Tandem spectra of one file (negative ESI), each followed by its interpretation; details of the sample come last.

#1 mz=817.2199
59.0125 (2), 107.0126 (2), 121.0284 (2), 151.0026 (9), 163.0029 (2), 178.9976 (5), 227.0351 (2), 243.0293 (5, C13H7O5-), 255.0294 (13), 271.0246 (27), 272.0288 (3), 300.0273 (60, C15H8O7-•), 301.0347 (46, C15H9O7-), 302.0385 (3), 447.0928 (100, C21H19O11-), 448.0959 (10)
Assignment: Ion C38H41O20-, likely [M+CH3COO]- of C36H38O18; structure open. Estimated probability 0.74. Energy setting: 27.5.

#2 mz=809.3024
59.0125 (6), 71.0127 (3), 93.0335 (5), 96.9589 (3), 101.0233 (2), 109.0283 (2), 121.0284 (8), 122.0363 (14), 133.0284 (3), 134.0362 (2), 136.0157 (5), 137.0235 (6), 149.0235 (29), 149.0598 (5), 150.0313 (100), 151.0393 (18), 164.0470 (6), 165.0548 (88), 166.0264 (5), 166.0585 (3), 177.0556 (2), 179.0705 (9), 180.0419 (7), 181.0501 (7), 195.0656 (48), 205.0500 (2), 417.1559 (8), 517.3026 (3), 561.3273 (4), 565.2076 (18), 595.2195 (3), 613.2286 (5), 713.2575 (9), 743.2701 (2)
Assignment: Small ions: 166.0264 C6H4N3O3-, 150.0313 C6H4N3O2-, 122.0363 C5H4N3O-. Energy setting: 27.5.

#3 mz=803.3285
59.0125 (79), 71.0125 (4), 85.0283 (11), 93.0334 (4), 96.9587 (7), 135.0439 (5), 138.0313 (3), 145.0649 (5), 147.0443 (13, C9H7O2-), 147.0807 (3), 149.0599 (78), 150.0634 (3), 187.0389 (6), 202.0632 (6), 205.0865 (3), 209.0813 (100, C11H13O4-), 210.0855 (6), 211.1337 (4), 220.0736 (3), 337.1070 (3), 353.1017 (9), 368.1268 (3), 413.1243 (15, C22H21O8-), 443.1707 (4, C24H27O8-), 461.1825 (7, C24H29O9-), 489.1768 (3), 503.1924 (56, C26H31O10-), 504.1954 (7), 529.2079 (3), 593.2415 (9, C33H37O10-), 611.2497 (3), 635.2498 (26, C35H39O11-), 636.2534 (5), 653.2596 (20, C35H41O12-), 654.2646 (5), 767.3054 (7)
Assignment: Best ion formula, uncertain: C44H51O14-. Estimated probability 0.57. Energy setting: 27.5.

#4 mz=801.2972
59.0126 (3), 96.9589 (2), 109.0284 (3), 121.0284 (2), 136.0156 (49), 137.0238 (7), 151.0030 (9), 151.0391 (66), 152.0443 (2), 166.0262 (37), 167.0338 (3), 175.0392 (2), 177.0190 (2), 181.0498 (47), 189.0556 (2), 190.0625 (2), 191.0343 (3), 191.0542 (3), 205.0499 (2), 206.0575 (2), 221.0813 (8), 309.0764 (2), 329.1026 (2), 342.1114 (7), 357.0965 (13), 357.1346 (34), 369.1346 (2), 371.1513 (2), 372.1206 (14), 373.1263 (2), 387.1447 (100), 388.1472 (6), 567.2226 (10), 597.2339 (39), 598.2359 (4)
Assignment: Best ion formula, uncertain: C40H49O17-. Energy setting: 27.5.

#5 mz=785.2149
151.0025 (4), 191.0551 (3), 227.0342 (2), 242.0212 (6), 243.0297 (9, C13H7O5-), 245.0089 (2), 255.0301 (5), 270.0168 (13), 271.0245 (15), 272.0289 (2), 285.0405 (6, C15H9O6-), 298.0113 (2), 299.0201 (13), 300.0272 (27, C15H8O7-•), 313.0350 (27, C16H9O7-), 314.0428 (19, C16H10O7-•), 315.0508 (67, C16H11O7-), 316.0540 (4), 477.1015 (3), 623.1611 (100, C28H31O16-), 624.1635 (14)
Assignment: [M-H]- of C34H42O21; a weak lead is COc1cc(-c2oc3cc(OC4OC(COC5OC(C)C(O)C(O)C5O)C(O)C(O)C4O)cc(O)c3c(=O)c2OC2OC(CO)C(O)C(O)C2O)ccc1O or something close to it. Likely class: Flavonoids. Estimated probability 0.53. Energy setting: 27.5.

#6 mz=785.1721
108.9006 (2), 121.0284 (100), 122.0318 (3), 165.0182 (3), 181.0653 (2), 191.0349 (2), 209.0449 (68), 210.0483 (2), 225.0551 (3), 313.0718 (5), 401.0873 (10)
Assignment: Best ion formula, uncertain: C40H33O17-. Energy setting: 27.5.

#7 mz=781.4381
59.0125 (16), 71.0125 (5), 97.0282 (6), 99.0076 (11), 101.0234 (3), 113.0231 (2), 125.0962 (2), 142.0263 (3), 163.1122 (7, C11H15O-), 181.1228 (15, C11H17O2-), 207.1020 (46, C12H15O3-), 225.1128 (100, C12H17O4-), 226.1162 (4), 243.1235 (11, C12H19O5-), 253.0917 (3), 277.2172 (90, C18H29O2-), 278.2199 (5), 443.1920 (5, C21H31O10-), 461.2029 (40, C21H33O11-), 462.2046 (3), 721.4160 (25, C39H61O12- (C2H4O2 lost)), 722.4190 (3)
Assignment: Best ion formula, uncertain: C41H65O14-. Estimated probability 0.58. Energy setting: 27.5.

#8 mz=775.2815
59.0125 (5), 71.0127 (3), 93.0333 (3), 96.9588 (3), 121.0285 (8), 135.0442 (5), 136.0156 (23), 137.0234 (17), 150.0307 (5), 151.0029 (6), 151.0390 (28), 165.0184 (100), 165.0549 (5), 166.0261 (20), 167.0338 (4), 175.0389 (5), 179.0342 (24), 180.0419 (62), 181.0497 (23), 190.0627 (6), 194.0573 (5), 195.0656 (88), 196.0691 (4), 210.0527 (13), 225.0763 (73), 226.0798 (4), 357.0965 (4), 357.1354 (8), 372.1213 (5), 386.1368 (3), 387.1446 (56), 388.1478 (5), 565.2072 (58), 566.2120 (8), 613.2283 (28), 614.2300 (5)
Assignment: Mass differences fit C6H10O5 to 613.2283. Small ions: 166.0261 C6H4N3O3-. Energy setting: 27.5.

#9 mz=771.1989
151.0026 (9), 178.9980 (3), 199.0391 (3), 227.0342 (4), 243.0295 (5, C13H7O5-), 255.0286 (4), 271.0246 (58), 272.0280 (4), 299.0195 (100), 300.0263 (35), 301.0349 (41, C15H9O7-), 302.0386 (3), 462.0801 (13, C21H18O12-•), 463.0864 (7), 609.1455 (30, C27H29O16-), 610.1481 (4), 771.1983 (52, C33H39O21- precursor)
Assignment: [M-H]- of C33H40O21; a weak lead is Quercetin 3-galactoside-7-neohesperidoside, CC1OC(OC2C(Oc3cc(O)c4c(=O)c(OC5OC(CO)C(O)C(O)C5O)c(-c5ccc(O)c(O)c5)oc4c3)OC(CO)C(O)C2O)C(O)C(O)C1O or something close to it. Likely class: Flavonoids. Estimated probability 0.53. Energy setting: 27.5.
Structure candidates for C33H40O21 [M-H]-, most likely first: 0.20 CC1OC(Oc2c(-c3ccc(O)c(O)c3)oc3cc(OC4OC(CO)C(O)C(O)C4O)cc(O)c3c2=O)C(OC2OC(CO)C(O)C(O)C2O)C(O)C1O; 0.15 CC1OC(OC2C(Oc3c(-c4ccc(O)c(O)c4)oc4cc(OC5OC(CO)C(O)C(O)C5O)cc(O)c4c3=O)OC(CO)C(O)C2O)C(O)C(O)C1O; 0.13 Quercetin 3-galactoside-7-neohesperidoside, CC1OC(OC2C(Oc3cc(O)c4c(=O)c(OC5OC(CO)C(O)C(O)C5O)c(-c5ccc(O)c(O)c5)oc4c3)OC(CO)C(O)C2O)C(O)C(O)C1O; 0.12 quercetin 3-rutinoside-7-galactoside, CC1OC(OCC2OC(Oc3c(-c4ccc(O)c(O)c4)oc4cc(OC5OC(CO)C(O)C(O)C5O)cc(O)c4c3=O)C(O)C(O)C2O)C(O)C(O)C1O; 0.40 not listed

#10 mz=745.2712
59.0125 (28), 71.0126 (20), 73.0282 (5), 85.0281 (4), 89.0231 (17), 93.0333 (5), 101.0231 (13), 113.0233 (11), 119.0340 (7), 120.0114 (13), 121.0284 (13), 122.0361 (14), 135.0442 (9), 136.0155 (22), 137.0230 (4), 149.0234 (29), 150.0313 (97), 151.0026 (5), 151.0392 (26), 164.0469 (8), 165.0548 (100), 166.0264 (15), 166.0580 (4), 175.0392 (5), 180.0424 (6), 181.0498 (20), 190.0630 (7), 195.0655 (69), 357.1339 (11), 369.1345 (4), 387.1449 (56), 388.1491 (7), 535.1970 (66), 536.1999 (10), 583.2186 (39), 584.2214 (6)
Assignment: Mass differences fit C6H10O5 to 583.2186. Small ions: 166.0264 C6H4N3O3-, 150.0313 C6H4N3O2-, 122.0361 C5H4N3O-. Energy setting: 27.5.

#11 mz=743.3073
59.0125 (100), 71.0125 (4), 73.0280 (4), 85.0281 (16), 96.9588 (6), 119.0490 (7), 146.0363 (5), 147.0439 (5), 149.0599 (69), 161.0597 (5), 165.0552 (5, C9H9O3-), 179.0706 (5, C10H11O3-), 205.0877 (4), 209.0811 (38, C11H13O4-), 210.0851 (4), 240.0419 (25), 241.0498 (14), 255.0657 (72, C15H11O4-), 256.0735 (29, C15H12O4-•), 270.0893 (97, C16H14O4-•), 271.0938 (5), 362.1730 (3), 401.1611 (15, C22H25O7-), 429.1544 (11), 443.1706 (62, C24H27O8-), 444.1756 (7), 469.1871 (8, C26H29O8-), 495.2989 (6), 533.2178 (24, C31H33O8-), 534.2228 (4), 551.2258 (10), 575.2275 (48, C33H35O9-), 576.2332 (7), 593.2383 (34, C33H37O10-), 594.2408 (4), 707.2809 (13)
Assignment: Best ion formula, uncertain: C42H47O12-. Estimated probability 0.53. Energy setting: 27.5.

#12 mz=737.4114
59.0125 (8), 69.0332 (4), 71.0125 (6), 71.0489 (2), 89.0230 (4), 101.0232 (5), 125.0959 (2), 153.1274 (2), 161.0967 (3), 169.1225 (2), 179.1070 (7, C11H15O2-), 197.1176 (100, C11H17O3-), 198.1210 (5), 223.0971 (3), 241.1082 (5, C12H17O5-), 253.0931 (4), 277.2171 (40, C18H29O2-), 278.2203 (4), 477.1965 (4), 737.4113 (100, C39H61O13- precursor)
Assignment: Ion C39H61O13-, likely [M-H]- of C39H62O13; structure open. Estimated probability 0.77. Energy setting: 27.5.

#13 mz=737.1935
59.0124 (4), 71.0125 (2), 85.0283 (9), 87.0075 (3), 93.0332 (7), 173.0444 (5), 191.0554 (100, C7H11O6-), 192.0588 (3), 237.0550 (5, C15H9O3-), 251.0355 (2), 253.0502 (2), 263.0340 (3), 265.0506 (5, C16H9O4-), 281.0454 (4, C16H9O5-), 283.0616 (9, C16H11O5-), 296.0679 (3), 298.0845 (9), 309.0406 (6, C17H9O6-), 313.1080 (14, C18H17O5-), 324.0636 (6), 339.0870 (30, C19H15O6-), 340.0899 (3), 342.0739 (4), 357.0977 (22, C19H17O7-), 358.1004 (2), 368.0521 (2), 383.0779 (13, C20H15O8-), 513.1404 (20, C26H25O11-), 514.1428 (3), 531.1507 (34, C26H27O12-), 532.1540 (4), 557.1282 (5), 575.1401 (13, C27H27O14-)
Assignment: Ion C33H37O19-, likely [M-H]- of C33H38O19; structure open. Estimated probability 0.84. Energy setting: 27.5.

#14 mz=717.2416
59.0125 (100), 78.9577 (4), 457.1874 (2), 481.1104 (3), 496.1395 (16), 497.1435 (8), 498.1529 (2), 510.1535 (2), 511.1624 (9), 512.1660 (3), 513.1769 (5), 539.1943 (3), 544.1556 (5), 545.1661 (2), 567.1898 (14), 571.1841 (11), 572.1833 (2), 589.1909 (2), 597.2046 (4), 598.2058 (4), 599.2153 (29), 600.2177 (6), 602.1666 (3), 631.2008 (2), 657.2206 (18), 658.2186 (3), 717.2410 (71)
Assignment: Mass differences fit C2H4O2 to 657.2206, C6H10O4 to 571.1841. Energy setting: 27.5.

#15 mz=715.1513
59.0125 (33), 71.0127 (3), 72.9919 (4), 85.0284 (2), 89.0231 (3), 96.9591 (2), 101.0233 (2), 107.0128 (3), 119.0491 (4), 147.0442 (81), 148.0474 (3), 151.0028 (9), 165.0548 (72), 166.0589 (2), 173.0441 (2), 178.9975 (4), 191.0559 (5, C7H11O6-), 207.0656 (46, C11H11O4-), 208.0685 (3), 243.0298 (7, C13H7O5-), 255.0299 (18), 271.0245 (35), 272.0293 (3), 300.0273 (81, C15H8O7-•), 301.0346 (31), 463.0880 (100, C21H19O12-), 464.0904 (8)
Assignment: Ion C33H31O18-, likely [M-H]- of C33H32O18; structure open. Likely class: Flavonoids. Estimated probability 0.80. Energy setting: 27.5.

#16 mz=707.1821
70.9527 (4), 85.0281 (7), 87.0074 (2), 93.0333 (5), 111.0435 (2), 133.0283 (5), 134.0367 (4), 135.0441 (64), 136.0472 (3), 161.0233 (4), 173.0445 (5), 179.0342 (47, C9H7O4-), 191.0553 (100, C7H11O6-), 192.0592 (3), 353.0875 (74, C16H17O9-), 354.0925 (7)
Assignment: Best ion formula, uncertain: C32H35O18-. This spectrum alone may not be enough to confirm it. Estimated probability 0.76. Energy setting: 27.5.

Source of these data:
Study organism: Hemerocallis fulva
Acquired on: Q Exactive
Study: Reference metabolome of Hemerocallis fulva, several tissues, redundant spectra removed
